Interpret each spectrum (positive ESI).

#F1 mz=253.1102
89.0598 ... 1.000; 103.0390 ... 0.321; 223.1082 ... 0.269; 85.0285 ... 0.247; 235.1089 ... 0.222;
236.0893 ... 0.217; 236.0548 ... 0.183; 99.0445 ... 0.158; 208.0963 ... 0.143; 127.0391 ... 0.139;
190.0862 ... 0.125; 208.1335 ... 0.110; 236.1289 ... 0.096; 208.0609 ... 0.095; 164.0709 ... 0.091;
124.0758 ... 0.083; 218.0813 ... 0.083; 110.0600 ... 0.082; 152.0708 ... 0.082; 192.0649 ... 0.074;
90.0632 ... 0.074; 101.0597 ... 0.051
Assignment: Small ions: 103.0390 C4H7O3+, 89.0598 C4H9O2+. Often a marker: 89.0598 (polyethylene glycol unit); isomers are possible. No formula scored well. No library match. Elutes at 1.0 min.

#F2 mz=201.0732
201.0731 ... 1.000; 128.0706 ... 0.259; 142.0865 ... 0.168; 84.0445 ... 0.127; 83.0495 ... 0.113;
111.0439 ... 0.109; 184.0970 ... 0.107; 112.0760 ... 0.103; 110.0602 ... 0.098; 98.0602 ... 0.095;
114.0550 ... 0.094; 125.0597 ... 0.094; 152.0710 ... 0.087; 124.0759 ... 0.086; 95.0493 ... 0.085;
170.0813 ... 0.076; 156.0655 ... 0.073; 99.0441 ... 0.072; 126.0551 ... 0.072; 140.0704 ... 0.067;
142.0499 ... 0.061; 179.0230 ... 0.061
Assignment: Small ions: 142.0499 C6H8NO3+, 124.0759 C7H10NO+, 84.0445 C4H6NO+. Often a marker: 84.0445 (glutamate or glutamine fragment); isomers are possible. No formula scored well. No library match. Elutes at 1.0 min.

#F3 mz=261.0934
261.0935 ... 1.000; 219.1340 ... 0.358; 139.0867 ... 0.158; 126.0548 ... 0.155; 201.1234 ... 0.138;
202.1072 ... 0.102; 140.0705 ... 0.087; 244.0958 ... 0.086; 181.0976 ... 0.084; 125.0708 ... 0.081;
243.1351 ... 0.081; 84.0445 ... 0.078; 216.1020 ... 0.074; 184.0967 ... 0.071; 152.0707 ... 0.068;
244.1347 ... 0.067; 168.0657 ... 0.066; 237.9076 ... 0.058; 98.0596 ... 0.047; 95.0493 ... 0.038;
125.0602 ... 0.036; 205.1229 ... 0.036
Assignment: Small ions: 125.0602 C7H9O2+. No formula scored well. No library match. Elutes at 1.0 min.

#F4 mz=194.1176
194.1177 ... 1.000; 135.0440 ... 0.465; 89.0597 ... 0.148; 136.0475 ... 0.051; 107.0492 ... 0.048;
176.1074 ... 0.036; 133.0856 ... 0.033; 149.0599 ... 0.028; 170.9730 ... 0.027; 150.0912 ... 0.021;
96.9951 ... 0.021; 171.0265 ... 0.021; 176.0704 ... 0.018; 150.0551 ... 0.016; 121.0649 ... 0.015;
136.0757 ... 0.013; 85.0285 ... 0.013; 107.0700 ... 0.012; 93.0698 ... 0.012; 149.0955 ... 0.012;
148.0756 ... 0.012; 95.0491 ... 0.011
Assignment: Small ions: 89.0597 C4H9O2+. Often a marker: 89.0597 (polyethylene glycol unit); isomers are possible. No formula scored well. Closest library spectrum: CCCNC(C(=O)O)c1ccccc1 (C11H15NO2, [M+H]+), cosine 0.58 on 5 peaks; too weak to name it. Elutes at 1.0 min.

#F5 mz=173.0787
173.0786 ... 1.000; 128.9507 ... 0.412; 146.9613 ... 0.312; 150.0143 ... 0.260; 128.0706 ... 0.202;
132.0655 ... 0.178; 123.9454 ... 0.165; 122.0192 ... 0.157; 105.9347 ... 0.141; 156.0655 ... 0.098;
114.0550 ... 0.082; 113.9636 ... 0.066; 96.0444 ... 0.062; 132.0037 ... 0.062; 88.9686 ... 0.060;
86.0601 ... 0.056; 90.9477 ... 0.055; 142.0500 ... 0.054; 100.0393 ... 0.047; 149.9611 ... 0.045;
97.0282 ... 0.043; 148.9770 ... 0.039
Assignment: Small ions: 142.0500 C6H8NO3+, 132.0655 C5H10NO3+, 114.0550 C5H8NO2+. No formula scored well. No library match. Elutes at 1.0 min.

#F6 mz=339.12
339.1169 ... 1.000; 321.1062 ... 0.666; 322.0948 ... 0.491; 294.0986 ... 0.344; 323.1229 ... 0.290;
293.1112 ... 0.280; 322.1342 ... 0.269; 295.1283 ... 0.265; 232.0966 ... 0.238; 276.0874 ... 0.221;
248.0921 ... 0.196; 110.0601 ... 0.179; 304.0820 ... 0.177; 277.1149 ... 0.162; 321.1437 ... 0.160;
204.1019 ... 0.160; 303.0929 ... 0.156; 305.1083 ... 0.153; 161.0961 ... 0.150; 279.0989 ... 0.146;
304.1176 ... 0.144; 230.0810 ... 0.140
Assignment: No formula scored well. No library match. Elutes at 1.0 min.

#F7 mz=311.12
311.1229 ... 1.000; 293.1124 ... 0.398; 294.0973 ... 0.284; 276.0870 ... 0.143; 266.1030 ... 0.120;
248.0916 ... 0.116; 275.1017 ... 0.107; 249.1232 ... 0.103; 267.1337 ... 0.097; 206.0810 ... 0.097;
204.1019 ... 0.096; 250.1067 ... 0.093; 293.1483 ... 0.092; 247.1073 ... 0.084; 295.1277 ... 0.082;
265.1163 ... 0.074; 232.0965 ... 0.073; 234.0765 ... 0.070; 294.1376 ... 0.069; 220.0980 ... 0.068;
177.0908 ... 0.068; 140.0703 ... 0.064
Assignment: No formula scored well. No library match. Elutes at 1.0 min.

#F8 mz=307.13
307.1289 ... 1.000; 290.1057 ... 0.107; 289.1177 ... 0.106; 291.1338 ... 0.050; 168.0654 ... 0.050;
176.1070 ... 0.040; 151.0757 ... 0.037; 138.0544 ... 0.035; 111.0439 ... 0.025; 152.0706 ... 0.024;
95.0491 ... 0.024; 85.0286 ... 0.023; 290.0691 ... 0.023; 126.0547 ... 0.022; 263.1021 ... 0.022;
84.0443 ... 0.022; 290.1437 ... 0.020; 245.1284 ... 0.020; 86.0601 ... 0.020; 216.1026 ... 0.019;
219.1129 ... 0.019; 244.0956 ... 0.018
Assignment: Small ions: 86.0601 C4H8NO+, 85.0286 C4H5O2+, 84.0443 C4H6NO+. Often a marker: 84.0443 (glutamate or glutamine fragment); isomers are possible. No formula scored well. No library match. Elutes at 1.0 min.

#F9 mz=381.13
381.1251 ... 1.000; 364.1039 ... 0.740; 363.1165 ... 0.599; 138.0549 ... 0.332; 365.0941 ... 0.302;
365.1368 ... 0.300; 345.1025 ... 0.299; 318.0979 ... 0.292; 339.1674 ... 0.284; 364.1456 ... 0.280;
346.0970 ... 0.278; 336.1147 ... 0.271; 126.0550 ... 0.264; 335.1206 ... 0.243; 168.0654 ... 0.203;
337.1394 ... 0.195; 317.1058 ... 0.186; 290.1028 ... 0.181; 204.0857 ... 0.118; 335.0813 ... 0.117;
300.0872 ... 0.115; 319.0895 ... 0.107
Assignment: No formula scored well. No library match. Elutes at 1.0 min.

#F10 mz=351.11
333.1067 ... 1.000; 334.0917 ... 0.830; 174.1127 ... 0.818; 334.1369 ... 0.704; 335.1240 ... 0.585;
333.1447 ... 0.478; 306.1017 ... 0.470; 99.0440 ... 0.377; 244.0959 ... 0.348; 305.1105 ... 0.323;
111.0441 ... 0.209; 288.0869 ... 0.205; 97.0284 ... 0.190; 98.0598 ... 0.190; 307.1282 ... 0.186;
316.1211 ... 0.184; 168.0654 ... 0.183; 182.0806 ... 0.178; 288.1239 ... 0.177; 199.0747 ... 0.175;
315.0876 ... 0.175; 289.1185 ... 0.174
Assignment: No formula scored well. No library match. Elutes at 1.1 min.

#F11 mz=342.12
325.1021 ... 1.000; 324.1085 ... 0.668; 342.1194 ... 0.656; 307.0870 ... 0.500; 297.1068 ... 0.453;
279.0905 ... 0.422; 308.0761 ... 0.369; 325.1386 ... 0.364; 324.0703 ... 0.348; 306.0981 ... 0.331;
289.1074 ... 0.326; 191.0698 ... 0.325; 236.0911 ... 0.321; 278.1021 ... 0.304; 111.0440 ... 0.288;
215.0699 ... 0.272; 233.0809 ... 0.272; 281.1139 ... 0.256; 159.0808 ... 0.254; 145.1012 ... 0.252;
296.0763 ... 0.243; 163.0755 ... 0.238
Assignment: Small ions: 145.1012 C11H13+. No formula scored well. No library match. Elutes at 1.1 min.

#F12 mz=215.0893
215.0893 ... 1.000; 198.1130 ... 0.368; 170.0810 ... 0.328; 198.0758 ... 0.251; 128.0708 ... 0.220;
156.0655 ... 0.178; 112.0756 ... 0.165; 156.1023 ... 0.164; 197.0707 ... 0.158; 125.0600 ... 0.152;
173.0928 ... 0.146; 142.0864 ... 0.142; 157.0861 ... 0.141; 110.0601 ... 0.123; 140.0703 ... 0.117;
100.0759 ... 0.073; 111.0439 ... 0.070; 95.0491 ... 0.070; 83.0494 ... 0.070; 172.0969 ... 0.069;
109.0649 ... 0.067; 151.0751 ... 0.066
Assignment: No formula scored well. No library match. Elutes at 1.1 min.

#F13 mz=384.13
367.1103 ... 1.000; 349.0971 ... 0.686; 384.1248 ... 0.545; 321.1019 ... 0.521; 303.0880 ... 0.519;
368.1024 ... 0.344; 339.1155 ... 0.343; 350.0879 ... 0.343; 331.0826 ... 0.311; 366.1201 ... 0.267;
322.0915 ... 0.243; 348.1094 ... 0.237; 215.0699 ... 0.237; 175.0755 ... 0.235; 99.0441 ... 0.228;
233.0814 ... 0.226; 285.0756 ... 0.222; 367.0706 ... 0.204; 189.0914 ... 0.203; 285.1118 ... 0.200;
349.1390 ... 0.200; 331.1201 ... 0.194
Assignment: No formula scored well. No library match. Elutes at 1.1 min.

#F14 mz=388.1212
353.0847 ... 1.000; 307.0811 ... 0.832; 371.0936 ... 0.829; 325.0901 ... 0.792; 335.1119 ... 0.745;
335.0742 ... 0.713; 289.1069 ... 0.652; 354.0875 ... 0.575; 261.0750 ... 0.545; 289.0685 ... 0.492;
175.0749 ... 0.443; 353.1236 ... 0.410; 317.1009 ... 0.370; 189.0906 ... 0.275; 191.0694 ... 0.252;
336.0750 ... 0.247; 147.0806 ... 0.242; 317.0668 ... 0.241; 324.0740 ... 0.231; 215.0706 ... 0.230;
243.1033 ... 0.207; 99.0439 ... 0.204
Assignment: No formula scored well. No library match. Elutes at 1.1 min.

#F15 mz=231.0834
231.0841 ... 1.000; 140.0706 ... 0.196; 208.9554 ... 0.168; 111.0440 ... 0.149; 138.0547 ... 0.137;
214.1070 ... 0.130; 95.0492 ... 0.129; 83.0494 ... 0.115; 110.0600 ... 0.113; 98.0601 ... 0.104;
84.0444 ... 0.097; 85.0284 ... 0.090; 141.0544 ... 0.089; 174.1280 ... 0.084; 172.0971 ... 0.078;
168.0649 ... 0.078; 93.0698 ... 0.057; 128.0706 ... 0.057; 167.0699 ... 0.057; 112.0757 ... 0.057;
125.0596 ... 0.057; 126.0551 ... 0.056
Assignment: Reads as inorganic or metal-containing ion. A better scan would help confirm this. (p = 0.71). Elutes at 1.2 min.

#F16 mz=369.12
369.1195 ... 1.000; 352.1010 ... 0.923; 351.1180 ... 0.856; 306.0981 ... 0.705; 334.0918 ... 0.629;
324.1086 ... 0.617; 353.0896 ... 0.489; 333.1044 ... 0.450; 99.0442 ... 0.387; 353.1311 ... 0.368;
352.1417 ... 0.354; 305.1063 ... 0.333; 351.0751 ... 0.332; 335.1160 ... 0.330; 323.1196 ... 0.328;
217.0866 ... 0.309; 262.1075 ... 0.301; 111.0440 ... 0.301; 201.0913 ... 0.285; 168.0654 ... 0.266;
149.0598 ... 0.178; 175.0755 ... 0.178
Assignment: Reads as metal adduct ion. (p = 0.52). Elutes at 1.2 min.

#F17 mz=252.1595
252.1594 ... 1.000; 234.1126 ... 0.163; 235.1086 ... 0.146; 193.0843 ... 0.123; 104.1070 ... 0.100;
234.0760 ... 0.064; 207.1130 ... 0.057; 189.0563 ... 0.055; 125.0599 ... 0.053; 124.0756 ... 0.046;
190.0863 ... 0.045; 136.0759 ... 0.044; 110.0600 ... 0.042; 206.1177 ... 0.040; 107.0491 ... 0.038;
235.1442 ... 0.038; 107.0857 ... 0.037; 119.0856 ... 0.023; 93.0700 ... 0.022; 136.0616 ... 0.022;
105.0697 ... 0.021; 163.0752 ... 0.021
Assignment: Small ions: 125.0599 C7H9O2+, 107.0857 C8H11+, 104.1070 C5H14NO+. Often a marker: 104.1070 (choline); isomers are possible. No formula scored well. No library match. Elutes at 1.2 min.

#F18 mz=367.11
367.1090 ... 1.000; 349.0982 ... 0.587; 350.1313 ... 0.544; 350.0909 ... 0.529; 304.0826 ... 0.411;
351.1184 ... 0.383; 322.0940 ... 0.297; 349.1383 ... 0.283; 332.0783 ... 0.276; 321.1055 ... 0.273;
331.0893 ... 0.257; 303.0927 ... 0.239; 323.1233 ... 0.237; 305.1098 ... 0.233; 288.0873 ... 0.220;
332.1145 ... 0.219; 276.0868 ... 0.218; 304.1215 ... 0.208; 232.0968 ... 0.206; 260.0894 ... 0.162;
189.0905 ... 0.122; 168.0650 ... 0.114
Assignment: Reads as metal adduct ion. (p = 0.55). Elutes at 1.2 min.

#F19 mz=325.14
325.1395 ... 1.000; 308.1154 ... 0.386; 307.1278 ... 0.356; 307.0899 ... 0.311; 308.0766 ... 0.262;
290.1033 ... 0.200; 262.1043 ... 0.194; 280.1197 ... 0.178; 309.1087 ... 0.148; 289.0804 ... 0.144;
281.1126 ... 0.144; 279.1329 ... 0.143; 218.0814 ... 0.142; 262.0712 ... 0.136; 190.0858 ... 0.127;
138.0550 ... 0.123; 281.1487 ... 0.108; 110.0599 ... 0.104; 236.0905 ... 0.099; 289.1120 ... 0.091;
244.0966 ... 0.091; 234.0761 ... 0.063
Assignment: No formula scored well. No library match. Elutes at 1.2 min.

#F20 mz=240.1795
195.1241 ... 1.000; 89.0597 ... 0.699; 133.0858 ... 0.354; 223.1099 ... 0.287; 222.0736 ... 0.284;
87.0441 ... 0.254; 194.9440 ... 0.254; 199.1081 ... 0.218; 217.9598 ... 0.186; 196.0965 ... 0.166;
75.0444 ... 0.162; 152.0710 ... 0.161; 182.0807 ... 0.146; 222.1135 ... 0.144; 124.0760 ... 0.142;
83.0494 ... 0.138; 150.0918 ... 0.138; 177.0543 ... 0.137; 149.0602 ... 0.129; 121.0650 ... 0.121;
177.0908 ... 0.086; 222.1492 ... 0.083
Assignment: No formula scored well. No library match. Elutes at 1.2 min.

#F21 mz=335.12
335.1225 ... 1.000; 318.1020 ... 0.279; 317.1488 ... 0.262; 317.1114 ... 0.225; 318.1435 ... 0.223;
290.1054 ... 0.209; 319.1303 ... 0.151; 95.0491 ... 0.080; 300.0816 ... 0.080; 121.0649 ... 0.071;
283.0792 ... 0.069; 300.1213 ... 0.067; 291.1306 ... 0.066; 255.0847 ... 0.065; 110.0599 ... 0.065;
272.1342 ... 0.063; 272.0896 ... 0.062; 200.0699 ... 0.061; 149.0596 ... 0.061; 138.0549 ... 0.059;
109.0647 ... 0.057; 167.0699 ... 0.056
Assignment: No formula scored well. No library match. Elutes at 1.2 min.

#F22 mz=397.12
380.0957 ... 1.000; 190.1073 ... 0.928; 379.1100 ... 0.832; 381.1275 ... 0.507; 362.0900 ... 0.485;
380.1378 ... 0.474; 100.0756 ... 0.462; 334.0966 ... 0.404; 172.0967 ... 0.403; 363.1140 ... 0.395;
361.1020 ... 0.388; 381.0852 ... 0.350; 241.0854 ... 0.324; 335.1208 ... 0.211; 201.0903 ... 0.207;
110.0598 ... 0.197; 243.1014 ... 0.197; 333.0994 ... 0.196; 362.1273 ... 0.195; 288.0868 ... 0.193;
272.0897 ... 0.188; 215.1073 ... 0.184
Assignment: No formula scored well. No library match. Elutes at 1.3 min.

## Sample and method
Source given for the study: environmental samples
Instrument: Q Exactive
Study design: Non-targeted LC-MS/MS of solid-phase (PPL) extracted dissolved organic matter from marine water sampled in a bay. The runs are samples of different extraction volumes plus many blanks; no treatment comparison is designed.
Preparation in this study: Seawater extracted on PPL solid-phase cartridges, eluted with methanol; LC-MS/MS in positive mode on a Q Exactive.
Material: seawater dissolved organic matter
Method: positive mode
Extract: PPL solid-phase extraction
Data set: Marine DOM Hawaii K-Bay Survey
Tags: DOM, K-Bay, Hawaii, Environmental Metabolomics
